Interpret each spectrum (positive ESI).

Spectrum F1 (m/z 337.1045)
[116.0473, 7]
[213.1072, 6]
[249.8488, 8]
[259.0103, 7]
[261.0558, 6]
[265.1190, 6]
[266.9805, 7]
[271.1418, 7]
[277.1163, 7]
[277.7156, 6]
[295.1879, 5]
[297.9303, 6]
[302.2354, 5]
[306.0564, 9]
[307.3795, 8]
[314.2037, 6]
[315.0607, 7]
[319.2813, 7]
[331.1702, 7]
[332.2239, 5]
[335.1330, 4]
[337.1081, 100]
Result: Tentative composition C18H18NaO5+. This ion alone may not settle the call. Retention time: 3.7 min.

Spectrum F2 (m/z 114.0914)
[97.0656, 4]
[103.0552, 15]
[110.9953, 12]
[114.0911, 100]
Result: The ion is C6H12NO+. Retention time: 3.4 min.

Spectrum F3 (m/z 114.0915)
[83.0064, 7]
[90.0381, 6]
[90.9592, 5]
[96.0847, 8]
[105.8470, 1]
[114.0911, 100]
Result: Tentative composition C6H12NO+. Retention time: 3.8 min.

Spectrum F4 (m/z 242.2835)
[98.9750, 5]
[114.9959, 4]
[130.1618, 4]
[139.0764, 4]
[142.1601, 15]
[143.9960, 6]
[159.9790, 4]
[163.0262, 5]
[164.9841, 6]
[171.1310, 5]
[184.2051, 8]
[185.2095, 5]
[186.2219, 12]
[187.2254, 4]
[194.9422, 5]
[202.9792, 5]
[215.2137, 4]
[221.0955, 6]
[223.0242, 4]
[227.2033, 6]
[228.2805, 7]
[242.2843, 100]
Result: Tentatively Tetrabutylammonium, CCCC[N+](CCCC)(CCCC)CCCC (C16H36N, [M]+). Retention time: 4.3 min.

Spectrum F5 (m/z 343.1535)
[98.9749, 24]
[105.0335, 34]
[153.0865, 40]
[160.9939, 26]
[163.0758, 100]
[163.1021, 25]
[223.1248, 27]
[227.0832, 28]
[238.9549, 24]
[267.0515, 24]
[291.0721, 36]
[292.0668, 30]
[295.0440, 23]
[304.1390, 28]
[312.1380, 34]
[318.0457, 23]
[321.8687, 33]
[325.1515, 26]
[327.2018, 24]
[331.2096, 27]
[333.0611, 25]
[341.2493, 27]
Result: The ion is C20H23O5+. This scan alone may not settle the call. Some main peaks are unassigned, so the spectrum may be mixed. Retention time: 3.8 min.

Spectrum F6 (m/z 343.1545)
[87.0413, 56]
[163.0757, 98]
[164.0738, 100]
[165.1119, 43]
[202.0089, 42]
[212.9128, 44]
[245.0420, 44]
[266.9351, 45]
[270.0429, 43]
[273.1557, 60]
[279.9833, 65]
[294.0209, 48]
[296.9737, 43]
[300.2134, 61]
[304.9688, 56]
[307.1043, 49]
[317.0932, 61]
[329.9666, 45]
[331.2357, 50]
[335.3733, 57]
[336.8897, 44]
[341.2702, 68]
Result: Tentative composition C20H23O5+. This scan alone may not settle the call. Some main peaks are unassigned, so the spectrum may be mixed. Retention time: 4.2 min.

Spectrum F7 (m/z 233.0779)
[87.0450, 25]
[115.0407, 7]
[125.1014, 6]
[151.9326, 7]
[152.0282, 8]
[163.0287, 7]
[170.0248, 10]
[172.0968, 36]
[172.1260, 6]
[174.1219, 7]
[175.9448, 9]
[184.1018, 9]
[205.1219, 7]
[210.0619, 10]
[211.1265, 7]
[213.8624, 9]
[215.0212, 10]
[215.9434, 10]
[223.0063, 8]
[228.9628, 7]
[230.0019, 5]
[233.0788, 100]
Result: Tentative composition C11H14NaO4+. This ion alone may not settle the call. Retention time: 4.0 min.

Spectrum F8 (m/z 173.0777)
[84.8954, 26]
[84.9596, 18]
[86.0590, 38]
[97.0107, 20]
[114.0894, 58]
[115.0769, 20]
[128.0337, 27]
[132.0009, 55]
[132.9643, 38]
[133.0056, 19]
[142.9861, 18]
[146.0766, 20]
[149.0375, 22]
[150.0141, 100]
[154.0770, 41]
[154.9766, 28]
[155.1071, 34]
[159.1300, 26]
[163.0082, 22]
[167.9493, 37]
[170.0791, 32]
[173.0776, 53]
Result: No confident match or formula. Retention time: 3.9 min.

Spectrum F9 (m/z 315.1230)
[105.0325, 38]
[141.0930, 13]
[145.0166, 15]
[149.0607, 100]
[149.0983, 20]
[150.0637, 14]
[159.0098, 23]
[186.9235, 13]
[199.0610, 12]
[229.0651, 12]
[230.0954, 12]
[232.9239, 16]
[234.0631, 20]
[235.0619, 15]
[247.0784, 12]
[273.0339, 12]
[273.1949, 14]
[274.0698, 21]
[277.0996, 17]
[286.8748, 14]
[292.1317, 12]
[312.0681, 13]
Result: Tentatively Diethylene glycol dibenzoate, O=C(OCCOCCOC(=O)c1ccccc1)c1ccccc1 (C18H18O5, [M+H]+). Some main peaks are unassigned, so the spectrum may be mixed. Retention time: 3.8 min.

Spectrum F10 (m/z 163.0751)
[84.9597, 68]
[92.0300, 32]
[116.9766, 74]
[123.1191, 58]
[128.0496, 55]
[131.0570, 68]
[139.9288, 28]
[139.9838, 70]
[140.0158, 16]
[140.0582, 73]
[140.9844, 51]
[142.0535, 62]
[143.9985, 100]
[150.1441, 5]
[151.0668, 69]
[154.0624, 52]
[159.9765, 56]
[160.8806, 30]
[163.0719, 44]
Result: Tentative composition C10H11O2+. This scan alone may not settle the call. Some main peaks are unassigned, so the spectrum may be mixed. Retention time: 3.7 min.

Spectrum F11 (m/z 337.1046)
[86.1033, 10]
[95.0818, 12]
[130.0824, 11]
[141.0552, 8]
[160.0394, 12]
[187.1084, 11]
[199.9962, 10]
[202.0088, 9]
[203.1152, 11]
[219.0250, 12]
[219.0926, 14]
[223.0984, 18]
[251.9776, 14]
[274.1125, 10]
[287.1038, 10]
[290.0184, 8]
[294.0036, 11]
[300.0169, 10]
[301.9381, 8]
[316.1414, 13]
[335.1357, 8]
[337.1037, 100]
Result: Tentative composition C18H18NaO5+. This ion alone may not settle the call. Retention time: 4.3 min.

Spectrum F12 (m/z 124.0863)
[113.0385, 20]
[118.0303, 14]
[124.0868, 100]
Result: The ion is C6H10N3+. This scan alone may not settle the call. Retention time: 3.5 min.

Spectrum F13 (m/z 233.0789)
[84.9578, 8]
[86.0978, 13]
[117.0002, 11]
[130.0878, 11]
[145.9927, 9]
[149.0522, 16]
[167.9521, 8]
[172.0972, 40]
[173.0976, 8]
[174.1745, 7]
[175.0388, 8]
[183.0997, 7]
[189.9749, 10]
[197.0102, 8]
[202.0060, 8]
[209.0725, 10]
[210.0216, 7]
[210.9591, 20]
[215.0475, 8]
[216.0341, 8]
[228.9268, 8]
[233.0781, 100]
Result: Low-mass fragments fit 130.0878 C6H12NO2+. Retention time: 3.3 min.

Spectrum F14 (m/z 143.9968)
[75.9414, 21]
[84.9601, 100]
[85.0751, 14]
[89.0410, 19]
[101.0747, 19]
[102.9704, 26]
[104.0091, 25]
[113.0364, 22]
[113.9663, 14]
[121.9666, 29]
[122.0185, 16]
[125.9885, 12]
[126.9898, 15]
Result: Reads as inorganic or metal-containing ion. This scan alone may not settle the call. (p = 0.63). Retention time: 3.8 min.

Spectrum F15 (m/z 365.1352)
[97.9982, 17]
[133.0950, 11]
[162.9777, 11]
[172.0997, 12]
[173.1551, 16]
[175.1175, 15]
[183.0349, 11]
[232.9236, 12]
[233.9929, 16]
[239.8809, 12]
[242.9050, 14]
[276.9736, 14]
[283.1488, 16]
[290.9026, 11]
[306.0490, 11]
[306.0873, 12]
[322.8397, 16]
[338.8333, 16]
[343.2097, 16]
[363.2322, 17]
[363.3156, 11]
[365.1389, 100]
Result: The ion is C20H22NaO5+. This ion alone may not settle the call. Retention time: 3.9 min.

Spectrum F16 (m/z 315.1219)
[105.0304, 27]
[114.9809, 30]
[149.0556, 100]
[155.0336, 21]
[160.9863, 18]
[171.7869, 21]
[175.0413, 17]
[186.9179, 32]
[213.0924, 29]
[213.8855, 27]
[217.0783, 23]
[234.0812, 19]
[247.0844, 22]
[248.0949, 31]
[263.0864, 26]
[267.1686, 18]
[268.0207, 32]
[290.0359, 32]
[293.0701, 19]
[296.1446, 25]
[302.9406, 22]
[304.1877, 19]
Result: Tentative composition C18H19O5+. This scan alone may not settle the call. Some main peaks are unassigned, so the spectrum may be mixed. Retention time: 3.4 min.

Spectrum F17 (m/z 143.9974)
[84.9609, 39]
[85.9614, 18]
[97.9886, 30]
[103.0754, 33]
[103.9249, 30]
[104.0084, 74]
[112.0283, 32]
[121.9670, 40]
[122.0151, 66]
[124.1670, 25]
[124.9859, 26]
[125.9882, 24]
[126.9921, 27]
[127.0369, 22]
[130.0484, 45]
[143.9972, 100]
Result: Reads as inorganic or metal-containing ion. This scan alone may not settle the call. (p = 0.60). Retention time: 4.3 min.

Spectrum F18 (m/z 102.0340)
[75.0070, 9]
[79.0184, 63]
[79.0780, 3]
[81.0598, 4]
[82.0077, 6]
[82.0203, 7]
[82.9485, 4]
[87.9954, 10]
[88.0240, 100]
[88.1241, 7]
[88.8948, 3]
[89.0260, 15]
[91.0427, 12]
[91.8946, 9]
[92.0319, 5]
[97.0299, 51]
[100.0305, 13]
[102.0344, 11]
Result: Unassigned. Retention time: 3.4 min.

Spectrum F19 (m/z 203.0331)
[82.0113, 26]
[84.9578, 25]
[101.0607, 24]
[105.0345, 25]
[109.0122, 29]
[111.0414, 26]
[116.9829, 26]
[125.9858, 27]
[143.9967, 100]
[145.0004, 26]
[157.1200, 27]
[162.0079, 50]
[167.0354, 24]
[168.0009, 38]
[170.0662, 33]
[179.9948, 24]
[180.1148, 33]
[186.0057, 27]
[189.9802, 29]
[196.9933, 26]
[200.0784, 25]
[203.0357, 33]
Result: Tentative composition C6H8ClN4O2+. Some main peaks are unassigned, so the spectrum may be mixed. Retention time: 3.8 min.

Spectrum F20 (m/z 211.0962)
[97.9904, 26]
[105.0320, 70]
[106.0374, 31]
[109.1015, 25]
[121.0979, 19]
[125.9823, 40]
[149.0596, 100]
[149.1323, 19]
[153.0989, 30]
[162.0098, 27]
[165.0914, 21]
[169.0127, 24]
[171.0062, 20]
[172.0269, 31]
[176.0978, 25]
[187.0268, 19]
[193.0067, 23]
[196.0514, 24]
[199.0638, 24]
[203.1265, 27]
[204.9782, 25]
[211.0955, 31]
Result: Tentative composition C11H15O4+. Some main peaks are unassigned, so the spectrum may be mixed. Retention time: 4.2 min.

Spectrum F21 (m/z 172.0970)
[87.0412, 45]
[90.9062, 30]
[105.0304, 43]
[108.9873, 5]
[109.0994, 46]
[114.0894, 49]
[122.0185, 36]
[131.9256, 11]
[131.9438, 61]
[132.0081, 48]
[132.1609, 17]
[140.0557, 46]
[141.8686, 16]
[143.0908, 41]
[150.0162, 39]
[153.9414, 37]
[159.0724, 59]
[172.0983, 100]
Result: Tentative composition C8H14NO3+. This scan alone may not settle the call. Some main peaks are unassigned, so the spectrum may be mixed. Retention time: 3.6 min.

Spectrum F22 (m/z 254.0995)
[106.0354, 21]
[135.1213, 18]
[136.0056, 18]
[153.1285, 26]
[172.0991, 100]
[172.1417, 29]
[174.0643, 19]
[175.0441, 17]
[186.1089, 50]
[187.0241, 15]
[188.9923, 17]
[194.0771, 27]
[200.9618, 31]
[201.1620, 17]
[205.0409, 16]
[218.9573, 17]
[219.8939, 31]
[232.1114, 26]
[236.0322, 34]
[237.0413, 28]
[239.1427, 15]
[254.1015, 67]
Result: Tentative composition C10H17NNaO5+. This scan alone may not settle the call. Some main peaks are unassigned, so the spectrum may be mixed. Retention time: 4.4 min.

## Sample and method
Sample origin: Homo sapiens
Mass spectrometer: maXis (Bruker Daltonics maXis series)
Preparation in this study: Stool swab extraction in 96-well plates; C18 reversed-phase LC-MS/MS, positive mode, maXis QTOF.
Material: human stool
Project: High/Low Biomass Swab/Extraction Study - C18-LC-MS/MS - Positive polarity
Tags: HighBiomass, LowBiomass
